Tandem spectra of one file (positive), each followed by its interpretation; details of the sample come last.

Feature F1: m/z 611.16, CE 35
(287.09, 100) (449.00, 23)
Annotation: Best ion formula, uncertain: C27H31O16+. Elutes at 23.2 min.

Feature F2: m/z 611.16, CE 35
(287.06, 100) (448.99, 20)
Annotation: Best ion formula, uncertain: C27H31O16+. A better scan would help confirm this. Elutes at 23.3 min.

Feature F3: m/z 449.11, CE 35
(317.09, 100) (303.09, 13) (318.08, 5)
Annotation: Best ion formula, uncertain: C21H21O11+. A better scan would help confirm this. Elutes at 27.2 min.
Chance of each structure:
  COc1cc(-c2[o+]c3cc(O)cc(O)c3cc2OC2OCC(O)C(O)C2O)cc(O)c1O as [M]+ 21%
  COc1cc(O)c2c(=O)c(OC3OCC(O)C(O)C3O)c(-c3ccc(O)c(O)c3)oc2c1 as [M+H]+ 3%
  COc1cc(-c2[o+]c3cc(O)cc(O)c3cc2OC2OC(CO)C(O)C2O)cc(O)c1O as [M]+ 3%
  other 73%

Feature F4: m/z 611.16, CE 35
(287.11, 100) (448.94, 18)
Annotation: Best ion formula, uncertain: C27H31O16+. A better scan would help confirm this. Elutes at 23.4 min.

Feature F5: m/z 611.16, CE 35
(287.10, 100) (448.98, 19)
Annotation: Best ion formula, uncertain: C27H31O16+. A better scan would help confirm this. Elutes at 23.3 min.

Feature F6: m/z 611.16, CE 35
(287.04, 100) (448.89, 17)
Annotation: Best ion formula, uncertain: C27H31O16+. A better scan would help confirm this. Elutes at 23.4 min.

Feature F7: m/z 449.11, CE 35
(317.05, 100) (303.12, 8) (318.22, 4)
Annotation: Best ion formula, uncertain: C21H21O11+. A better scan would help confirm this. Elutes at 27.1 min.

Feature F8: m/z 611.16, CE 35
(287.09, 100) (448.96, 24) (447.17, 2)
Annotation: Best ion formula, uncertain: C27H31O16+. A better scan would help confirm this. Elutes at 23.2 min.

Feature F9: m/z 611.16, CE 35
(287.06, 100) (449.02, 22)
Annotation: Best ion formula, uncertain: C27H31O16+. A better scan would help confirm this. Elutes at 23.2 min.

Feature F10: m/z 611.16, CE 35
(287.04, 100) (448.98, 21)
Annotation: Best ion formula, uncertain: C27H31O16+. A better scan would help confirm this. Elutes at 23.3 min.

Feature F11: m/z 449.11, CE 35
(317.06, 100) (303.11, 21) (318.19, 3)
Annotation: Best ion formula, uncertain: C21H21O11+. Elutes at 27.2 min.
Chance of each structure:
  COc1cc(-c2[o+]c3cc(O)cc(O)c3cc2OC2OCC(O)C(O)C2O)cc(O)c1O as [M]+ 30%
  COc1cc(O)c2c(=O)c(OC3OCC(O)C(O)C3O)c(-c3ccc(O)c(O)c3)oc2c1 as [M+H]+ 4%
  COc1cc(-c2[o+]c3cc(O)cc(O)c3cc2OC2OC(CO)C(O)C2O)cc(O)c1O as [M]+ 4%
  COc1c(-c2ccc(O)c(OC3OCC(O)C(O)C3O)c2)oc2cc(O)cc(O)c2c1=O as [M+H]+ 3%
  other 59%

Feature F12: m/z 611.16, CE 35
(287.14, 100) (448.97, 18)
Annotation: Best ion formula, uncertain: C27H31O16+. A better scan would help confirm this. Elutes at 23.4 min.

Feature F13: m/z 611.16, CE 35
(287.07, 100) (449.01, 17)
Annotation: Best ion formula, uncertain: C27H31O16+. A better scan would help confirm this. Elutes at 23.4 min.

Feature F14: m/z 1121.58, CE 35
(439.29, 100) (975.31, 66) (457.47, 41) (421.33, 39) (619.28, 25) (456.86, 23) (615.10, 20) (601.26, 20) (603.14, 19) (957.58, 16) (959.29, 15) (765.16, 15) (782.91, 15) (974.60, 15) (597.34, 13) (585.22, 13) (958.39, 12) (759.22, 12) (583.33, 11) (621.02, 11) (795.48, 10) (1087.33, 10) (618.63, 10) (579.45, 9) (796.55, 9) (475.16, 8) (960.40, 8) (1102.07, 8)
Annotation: Best ion formula, uncertain: C54H89O24+. Elutes at 27.2 min.

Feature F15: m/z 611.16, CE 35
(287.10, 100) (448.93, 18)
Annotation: Best ion formula, uncertain: C27H31O16+. A better scan would help confirm this. Elutes at 23.4 min.

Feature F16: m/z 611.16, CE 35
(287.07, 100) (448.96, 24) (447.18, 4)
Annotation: Best ion formula, uncertain: C27H31O16+. A better scan would help confirm this. Elutes at 23.2 min.

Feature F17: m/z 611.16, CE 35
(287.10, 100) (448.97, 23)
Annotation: Best ion formula, uncertain: C27H31O16+. A better scan would help confirm this. Elutes at 23.3 min.

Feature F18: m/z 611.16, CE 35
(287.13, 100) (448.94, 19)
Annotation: Best ion formula, uncertain: C27H31O16+. A better scan would help confirm this. Elutes at 23.3 min.

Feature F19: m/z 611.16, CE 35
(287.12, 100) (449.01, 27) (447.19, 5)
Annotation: Best ion formula, uncertain: C27H31O16+. A better scan would help confirm this. Elutes at 23.2 min.

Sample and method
Listed for the study as a whole: Lotus japonicus, blank sample
Mass spectrometer: LTQ-FT (Thermo Fisher Scientific)
This injection: tissue: flower; organism: Lotus japonicus; ecotype: MG-20
Project: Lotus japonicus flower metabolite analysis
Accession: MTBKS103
